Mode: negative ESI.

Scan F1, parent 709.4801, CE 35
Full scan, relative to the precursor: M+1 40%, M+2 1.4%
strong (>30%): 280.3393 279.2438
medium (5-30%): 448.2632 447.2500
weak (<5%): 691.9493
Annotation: Tentative composition C40H70O8P-. This scan alone may not settle the call. Observed at 91.5 min.

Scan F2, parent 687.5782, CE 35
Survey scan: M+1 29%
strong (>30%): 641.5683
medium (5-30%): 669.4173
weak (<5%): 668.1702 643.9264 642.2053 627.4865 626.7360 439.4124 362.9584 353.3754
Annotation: Tentative composition C40H79O8-. This scan alone may not settle the call. Observed at 91.5 min.

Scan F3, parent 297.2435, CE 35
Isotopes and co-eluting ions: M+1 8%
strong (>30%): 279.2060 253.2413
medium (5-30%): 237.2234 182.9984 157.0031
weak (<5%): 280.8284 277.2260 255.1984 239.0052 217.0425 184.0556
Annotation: Tentative composition C18H33O3-. Much of the strong signal is not assigned to this ion. Observed at 91.9 min.

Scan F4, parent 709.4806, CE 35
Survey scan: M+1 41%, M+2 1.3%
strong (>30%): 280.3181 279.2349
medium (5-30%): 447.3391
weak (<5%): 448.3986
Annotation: Tentative composition C40H70O8P-. Observed at 92.4 min.

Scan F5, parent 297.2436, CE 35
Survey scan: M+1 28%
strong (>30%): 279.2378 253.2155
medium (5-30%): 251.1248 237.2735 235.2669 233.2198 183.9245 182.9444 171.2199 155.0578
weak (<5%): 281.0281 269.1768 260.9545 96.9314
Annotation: Ion C18H33O3-, likely [M-H]- of C18H34O3; structure open. Much of the strong signal is not assigned to this ion. Observed at 92.8 min.

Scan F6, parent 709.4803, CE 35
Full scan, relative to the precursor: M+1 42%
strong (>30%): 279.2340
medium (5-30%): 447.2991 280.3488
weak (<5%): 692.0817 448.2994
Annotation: Likely CCCCCC=CCC=CCCCCCCCC(=O)OCC(COP(=O)(O)OC)OC(=O)CCCCCCCC=CCC=CCCCCC or a close isomer (C40H71O8P, [M-H]-). Likely class: Glycerophospholipids. Confidence 0.84. Observed at 92.9 min.
Annotated peaks: 279.2340: C18H31O2-

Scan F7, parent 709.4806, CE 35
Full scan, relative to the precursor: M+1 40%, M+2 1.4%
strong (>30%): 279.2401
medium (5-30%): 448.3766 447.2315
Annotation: Tentative composition C40H70O8P-. This scan alone may not settle the call. Much of the strong signal is not assigned to this ion. Observed at 93.3 min.

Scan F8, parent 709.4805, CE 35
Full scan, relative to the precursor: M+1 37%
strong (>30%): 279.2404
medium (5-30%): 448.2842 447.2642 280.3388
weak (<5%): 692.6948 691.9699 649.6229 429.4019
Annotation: Tentative composition C40H70O8P-. This scan alone may not settle the call. Much of the strong signal is not assigned to this ion. Observed at 93.8 min.

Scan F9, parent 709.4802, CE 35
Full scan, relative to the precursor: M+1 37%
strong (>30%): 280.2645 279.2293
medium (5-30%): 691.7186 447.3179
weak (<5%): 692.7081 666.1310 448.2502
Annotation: Tentative composition C40H70O8P-. This scan alone may not settle the call. Much of the strong signal is not assigned to this ion. Observed at 94.2 min.

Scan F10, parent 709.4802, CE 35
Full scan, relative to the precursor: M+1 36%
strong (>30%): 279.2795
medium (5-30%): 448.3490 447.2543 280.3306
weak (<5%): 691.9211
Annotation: Tentative composition C40H70O8P-. This scan alone may not settle the call. Much of the strong signal is not assigned to this ion. Observed at 94.6 min.

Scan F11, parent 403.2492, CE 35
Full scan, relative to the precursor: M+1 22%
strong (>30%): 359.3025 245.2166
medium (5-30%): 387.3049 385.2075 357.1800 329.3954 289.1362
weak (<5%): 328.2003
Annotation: Tentative composition C24H35O5-. This scan alone may not settle the call. Much of the strong signal is not assigned to this ion. Observed at 94.9 min.

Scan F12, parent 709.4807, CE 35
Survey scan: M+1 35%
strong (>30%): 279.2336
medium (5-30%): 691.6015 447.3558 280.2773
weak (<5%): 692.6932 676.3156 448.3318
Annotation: Ion C40H70O8P-, likely [M-H]- of C40H71O8P; structure open. Likely class: Glycerophospholipids. Confidence 0.82. Observed at 95.1 min.
Annotated peaks: 279.2336: C18H31O2-

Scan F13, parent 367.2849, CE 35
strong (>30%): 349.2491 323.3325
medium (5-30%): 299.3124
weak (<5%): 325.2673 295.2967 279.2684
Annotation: Tentative composition C22H39O4-. Much of the strong signal is not assigned to this ion. Observed at 95.4 min.

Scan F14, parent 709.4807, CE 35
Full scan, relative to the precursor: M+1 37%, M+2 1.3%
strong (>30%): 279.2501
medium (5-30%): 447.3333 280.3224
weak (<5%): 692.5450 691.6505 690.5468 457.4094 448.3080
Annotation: Tentative composition C40H70O8P-. This scan alone may not settle the call. Much of the strong signal is not assigned to this ion. Observed at 95.6 min.

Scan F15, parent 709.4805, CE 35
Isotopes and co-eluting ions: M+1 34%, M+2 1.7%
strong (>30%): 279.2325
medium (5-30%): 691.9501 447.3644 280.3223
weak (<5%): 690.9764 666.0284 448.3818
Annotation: Ion C40H70O8P-, likely [M-H]- of C40H71O8P; structure open. Likely class: Glycerophospholipids. Confidence 1.00. Observed at 96.1 min.
Ranked candidates for C40H71O8P [M-H]-: CCCCCC=CCC=CCCCCCCCC(=O)OCC(COP(=O)(O)OC)OC(=O)CCCCCCCC=CCC=CCCCCC 17%; CCCC=CCC=CCCCCCCCC(=O)OCC(COP(=O)(O)OCCC)OC(=O)CCCCCCCC=CCC=CCCCCC 5%; CCCCC=CCC=CCCCCCCCC(=O)OCC(COP(=O)(O)OCC)OC(=O)CCCCCCCC=CCC=CCCCCC 5%; not listed 73%
Annotated peaks: 279.2325: C18H31O2-

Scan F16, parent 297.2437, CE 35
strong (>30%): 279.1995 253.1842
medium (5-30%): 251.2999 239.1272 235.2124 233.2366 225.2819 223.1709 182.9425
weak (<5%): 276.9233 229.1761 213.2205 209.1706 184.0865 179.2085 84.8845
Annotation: Tentative composition C18H33O3-. This scan alone may not settle the call. Much of the strong signal is not assigned to this ion. Observed at 96.4 min.

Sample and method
Mass spectrometer: LTQ-FT (Thermo Fisher Scientific)
Sample: a blank or control run
Data set: LC-MS analysis of parsley
Accession: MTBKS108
